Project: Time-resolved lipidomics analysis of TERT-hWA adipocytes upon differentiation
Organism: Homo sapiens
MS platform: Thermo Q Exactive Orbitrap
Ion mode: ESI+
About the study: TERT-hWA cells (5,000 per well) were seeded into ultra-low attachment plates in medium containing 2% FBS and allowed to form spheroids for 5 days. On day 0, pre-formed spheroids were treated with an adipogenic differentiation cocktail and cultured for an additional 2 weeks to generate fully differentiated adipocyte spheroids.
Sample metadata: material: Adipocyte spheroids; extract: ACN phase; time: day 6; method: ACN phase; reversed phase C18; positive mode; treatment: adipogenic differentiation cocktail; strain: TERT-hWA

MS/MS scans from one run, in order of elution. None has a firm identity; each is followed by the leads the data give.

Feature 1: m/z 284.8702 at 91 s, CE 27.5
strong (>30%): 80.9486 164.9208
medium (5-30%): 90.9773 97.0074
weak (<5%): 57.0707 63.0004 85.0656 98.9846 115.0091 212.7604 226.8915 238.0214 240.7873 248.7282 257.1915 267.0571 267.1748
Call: Likely inorganic or metal-containing ion. (p = 0.80) The spectrum may be mixed.

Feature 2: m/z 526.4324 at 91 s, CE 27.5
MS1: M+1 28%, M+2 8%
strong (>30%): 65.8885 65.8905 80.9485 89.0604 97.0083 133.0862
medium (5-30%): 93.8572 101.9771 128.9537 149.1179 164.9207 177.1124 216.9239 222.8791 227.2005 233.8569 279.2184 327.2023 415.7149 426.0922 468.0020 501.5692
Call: The ion is C27H60NO8+. A better scan would help confirm this. Some main peaks are unassigned, so the spectrum may be mixed.

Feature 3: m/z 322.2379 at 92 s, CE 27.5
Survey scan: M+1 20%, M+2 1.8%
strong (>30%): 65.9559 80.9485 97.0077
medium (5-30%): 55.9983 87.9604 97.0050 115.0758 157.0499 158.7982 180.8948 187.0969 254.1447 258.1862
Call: Best ion formula, uncertain: C19H32NO3+. A better scan would help confirm this. Some main peaks are unassigned, so the spectrum may be mixed.

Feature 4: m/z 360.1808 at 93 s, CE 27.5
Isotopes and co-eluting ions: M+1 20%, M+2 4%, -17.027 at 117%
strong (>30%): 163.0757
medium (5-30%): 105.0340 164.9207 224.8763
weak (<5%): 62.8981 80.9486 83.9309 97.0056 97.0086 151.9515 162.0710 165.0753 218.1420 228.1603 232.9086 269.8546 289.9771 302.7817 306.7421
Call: Best ion formula, uncertain: C20H26NO5+. (p = 0.61).
Structure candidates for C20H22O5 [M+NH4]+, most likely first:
- Di(propylene glycol) dibenzoate, CC(COCC(C)OC(=O)c1ccccc1)OC(=O)c1ccccc1, p=0.11
- something else, p=0.89

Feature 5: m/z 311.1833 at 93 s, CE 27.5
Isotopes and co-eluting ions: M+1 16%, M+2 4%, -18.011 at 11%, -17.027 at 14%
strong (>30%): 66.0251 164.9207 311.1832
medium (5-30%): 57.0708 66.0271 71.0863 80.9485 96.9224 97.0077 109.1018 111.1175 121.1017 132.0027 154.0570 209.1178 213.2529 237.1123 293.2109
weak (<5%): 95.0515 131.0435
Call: Small ions: 121.1017 C9H13+, 111.1175 C8H15+, 109.1018 C8H13+. No confident formula. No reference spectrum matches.

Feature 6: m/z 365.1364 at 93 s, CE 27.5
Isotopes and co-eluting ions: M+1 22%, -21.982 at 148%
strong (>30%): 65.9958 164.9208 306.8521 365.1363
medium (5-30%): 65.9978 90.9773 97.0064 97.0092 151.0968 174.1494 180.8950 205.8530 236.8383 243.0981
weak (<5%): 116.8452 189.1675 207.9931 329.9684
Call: The ion is C20H22NaO5+. Another ion of the same compound would help confirm this. Some main peaks are unassigned, so the spectrum may be mixed.

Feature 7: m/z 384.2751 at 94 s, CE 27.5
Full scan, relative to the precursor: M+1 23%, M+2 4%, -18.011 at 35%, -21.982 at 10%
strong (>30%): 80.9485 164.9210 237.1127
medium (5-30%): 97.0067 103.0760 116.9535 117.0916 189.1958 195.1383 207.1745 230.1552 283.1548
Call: Small ions: 117.0916 C6H13O2+, 103.0760 C5H11O2+. No confident formula. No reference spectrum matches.

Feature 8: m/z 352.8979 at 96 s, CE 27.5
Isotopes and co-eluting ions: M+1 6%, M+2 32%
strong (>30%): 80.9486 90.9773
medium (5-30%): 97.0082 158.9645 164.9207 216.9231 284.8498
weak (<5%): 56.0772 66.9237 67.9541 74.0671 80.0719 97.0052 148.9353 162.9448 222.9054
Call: Likely inorganic or metal-containing ion. (p = 0.80)

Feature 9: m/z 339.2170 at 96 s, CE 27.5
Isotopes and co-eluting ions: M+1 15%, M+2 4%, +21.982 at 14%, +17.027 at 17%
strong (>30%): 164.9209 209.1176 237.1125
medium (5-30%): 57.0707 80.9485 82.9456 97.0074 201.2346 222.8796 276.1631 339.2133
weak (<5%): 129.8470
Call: Best ion formula, uncertain: C19H31O5+. (p = 0.51)

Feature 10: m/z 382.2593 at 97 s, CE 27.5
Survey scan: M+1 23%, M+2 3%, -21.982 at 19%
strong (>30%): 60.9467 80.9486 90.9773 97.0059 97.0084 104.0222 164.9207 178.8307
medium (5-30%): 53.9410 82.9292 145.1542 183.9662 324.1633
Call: Best ion formula, uncertain: C21H36NO5+. A better scan would help confirm this. Some main peaks are unassigned, so the spectrum may be mixed.

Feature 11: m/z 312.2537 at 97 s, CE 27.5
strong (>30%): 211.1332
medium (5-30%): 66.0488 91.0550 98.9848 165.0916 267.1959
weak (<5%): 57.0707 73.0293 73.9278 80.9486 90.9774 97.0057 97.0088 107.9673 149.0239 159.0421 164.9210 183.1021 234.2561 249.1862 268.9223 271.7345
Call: Tentative formulas, best first: C18H34NO3+ (score 0.72, explains 41%). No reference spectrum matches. The spectrum may be mixed.

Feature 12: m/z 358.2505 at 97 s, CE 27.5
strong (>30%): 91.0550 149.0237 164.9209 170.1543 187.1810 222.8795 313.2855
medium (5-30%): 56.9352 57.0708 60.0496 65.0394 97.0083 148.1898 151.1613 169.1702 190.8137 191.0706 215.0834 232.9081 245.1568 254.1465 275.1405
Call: Small ions: 170.1543 C10H20NO+, 169.1702 C10H21N2+. No confident formula. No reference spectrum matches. The spectrum may be mixed.

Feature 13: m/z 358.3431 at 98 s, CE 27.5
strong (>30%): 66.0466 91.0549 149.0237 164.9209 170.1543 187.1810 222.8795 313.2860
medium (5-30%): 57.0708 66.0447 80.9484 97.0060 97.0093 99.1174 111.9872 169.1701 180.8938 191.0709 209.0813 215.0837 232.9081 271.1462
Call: Neutral losses: C2H7N to 313.2860. Small ions: 170.1543 C10H20NO+, 169.1701 C10H21N2+, 99.1174 C7H15+, 91.0549 C7H7+. Possible markers: 91.0549 (benzyl or tropylium). No confident formula. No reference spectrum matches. The spectrum may be mixed.

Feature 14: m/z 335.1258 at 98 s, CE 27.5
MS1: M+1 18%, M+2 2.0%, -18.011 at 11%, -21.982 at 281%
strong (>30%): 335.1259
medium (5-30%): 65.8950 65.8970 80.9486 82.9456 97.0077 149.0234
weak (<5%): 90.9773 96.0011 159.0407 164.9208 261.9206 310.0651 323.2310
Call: The ion is C19H20NaO4+. Another ion of the same compound would help confirm this.

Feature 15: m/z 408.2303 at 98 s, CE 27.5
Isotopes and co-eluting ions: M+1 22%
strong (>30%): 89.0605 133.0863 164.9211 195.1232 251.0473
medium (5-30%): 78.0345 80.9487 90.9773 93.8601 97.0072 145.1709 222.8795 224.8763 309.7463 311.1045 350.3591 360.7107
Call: Small ions: 133.0863 C6H13O3+, 78.0345 C5H4N+. Possible markers: 133.0863 (polyethylene glycol unit). No confident formula. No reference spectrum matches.

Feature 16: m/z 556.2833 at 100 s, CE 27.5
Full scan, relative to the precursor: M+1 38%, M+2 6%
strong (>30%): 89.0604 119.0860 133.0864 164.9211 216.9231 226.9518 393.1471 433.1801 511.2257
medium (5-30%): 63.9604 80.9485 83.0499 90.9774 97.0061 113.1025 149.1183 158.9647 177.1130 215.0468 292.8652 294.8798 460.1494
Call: Neutral losses: C2H7N to 511.2257. Small ions: 133.0864 C6H13O3+, 119.0860 C9H11+. Possible markers: 133.0864 (polyethylene glycol unit). No confident formula. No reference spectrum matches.

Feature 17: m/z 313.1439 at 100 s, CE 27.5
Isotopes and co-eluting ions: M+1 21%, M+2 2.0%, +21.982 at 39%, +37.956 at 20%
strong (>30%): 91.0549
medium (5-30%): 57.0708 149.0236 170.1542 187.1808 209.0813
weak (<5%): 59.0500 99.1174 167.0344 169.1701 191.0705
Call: [M+H]+ of C19H20O4; probably Benzyl butyl phthalate, CCCCOC(=O)c1ccccc1C(=O)OCc1ccccc1 or a near isomer. Likely class: Benzene and substituted derivatives. (p = 0.80).
Structure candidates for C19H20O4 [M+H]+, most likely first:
- Benzyl butyl phthalate, CCCCOC(=O)c1ccccc1C(=O)OCc1ccccc1, p=0.80
- something else, p=0.20

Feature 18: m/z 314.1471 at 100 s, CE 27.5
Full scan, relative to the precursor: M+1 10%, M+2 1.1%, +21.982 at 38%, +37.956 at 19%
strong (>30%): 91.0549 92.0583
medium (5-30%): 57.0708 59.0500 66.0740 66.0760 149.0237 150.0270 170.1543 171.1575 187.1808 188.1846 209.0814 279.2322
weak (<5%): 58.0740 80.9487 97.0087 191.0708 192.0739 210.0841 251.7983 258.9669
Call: [M+H]+ of C19H20O4; probably Benzyl butyl phthalate, CCCCOC(=O)c1ccccc1C(=O)OCc1ccccc1 or a near isomer. What was isolated is the M+1 isotope of that ion. (p = 0.77)

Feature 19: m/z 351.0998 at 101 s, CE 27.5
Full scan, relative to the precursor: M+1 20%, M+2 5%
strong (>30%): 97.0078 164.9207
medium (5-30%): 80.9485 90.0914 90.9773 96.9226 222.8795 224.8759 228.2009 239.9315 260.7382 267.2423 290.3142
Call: The ion is C19H20KO4+. Another ion of the same compound would help confirm this. Some main peaks are unassigned, so the spectrum may be mixed.

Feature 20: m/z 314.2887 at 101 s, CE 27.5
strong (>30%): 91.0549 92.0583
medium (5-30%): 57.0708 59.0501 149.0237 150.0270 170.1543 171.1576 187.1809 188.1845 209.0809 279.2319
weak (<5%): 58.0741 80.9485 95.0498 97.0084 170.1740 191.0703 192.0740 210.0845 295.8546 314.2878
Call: Likely formula C18H36N2O2 ([M+H]+, ion C18H37N2O2+). What was isolated is the M+1 isotope of that ion. (p = 0.91) The spectrum may be mixed.

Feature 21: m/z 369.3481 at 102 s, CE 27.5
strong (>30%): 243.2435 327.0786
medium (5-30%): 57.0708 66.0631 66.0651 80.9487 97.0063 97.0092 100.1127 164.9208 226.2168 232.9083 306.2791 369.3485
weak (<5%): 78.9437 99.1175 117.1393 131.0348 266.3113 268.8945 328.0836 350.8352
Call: Best ion formula, uncertain: C22H45N2O2+. (p = 0.61) The spectrum may be mixed.
Structure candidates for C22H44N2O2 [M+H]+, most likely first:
- 2-ethyl-N-[6-(2-ethylhexanoylamino)hexyl]hexanamide, CCCCC(CC)C(=O)NCCCCCCNC(=O)C(CC)CCCC, p=0.24
- CCCC(CCC)C(=O)NCCCCCCNC(=O)C(CCC)CCC (in silico), p=0.05
- something else, p=0.71

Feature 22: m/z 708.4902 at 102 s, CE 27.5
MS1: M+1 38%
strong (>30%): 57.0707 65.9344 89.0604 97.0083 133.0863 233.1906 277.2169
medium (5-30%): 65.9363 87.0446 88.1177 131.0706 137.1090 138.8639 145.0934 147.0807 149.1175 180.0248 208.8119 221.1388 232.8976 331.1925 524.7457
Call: The ion is C36H70NO12+. A better scan would help confirm this. (p = 0.97)
